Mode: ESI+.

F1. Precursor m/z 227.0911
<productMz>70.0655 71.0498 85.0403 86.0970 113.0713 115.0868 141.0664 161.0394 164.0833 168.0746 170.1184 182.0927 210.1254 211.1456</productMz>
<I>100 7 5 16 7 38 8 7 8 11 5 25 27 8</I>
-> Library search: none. Formula: undetermined. By mass alone: 115.0868 C5H11N2O+, 70.0655 C4H8N+. Retention 29 s.

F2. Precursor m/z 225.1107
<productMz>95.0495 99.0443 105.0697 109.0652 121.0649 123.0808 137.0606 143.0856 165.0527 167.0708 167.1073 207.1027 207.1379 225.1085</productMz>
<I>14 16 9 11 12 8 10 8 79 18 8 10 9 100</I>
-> Best ion formula, uncertain: C10H18NaO4+. This scan alone may not settle the call. Retention 30 s.
Fragment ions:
  225.1085 = precursor
  167.1073 = C10H15O2+ loss of H3NaO2
  165.0527 = C7H10NaO3+ loss of C3H8O
  137.0606 = C8H9O2+ loss of C2H9NaO2
  123.0808 = C8H11O+
  121.0649 = C8H9O+
  109.0652 = C7H9O+
  105.0697 = C8H9+
  99.0443 = C5H7O2+
  95.0495 = C6H7O+

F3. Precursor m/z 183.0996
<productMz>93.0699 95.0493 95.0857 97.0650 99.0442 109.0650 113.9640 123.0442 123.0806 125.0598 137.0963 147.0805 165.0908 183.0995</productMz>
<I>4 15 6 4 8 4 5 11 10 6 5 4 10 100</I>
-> Best ion formula, uncertain: C6H11N6O+. This scan alone may not settle the call. Retention 41 s.

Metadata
Sample origin: Homo sapiens
Acquired on: Q Exactive
Material: skin swab
Dataset: Pharm vs Control Skin study
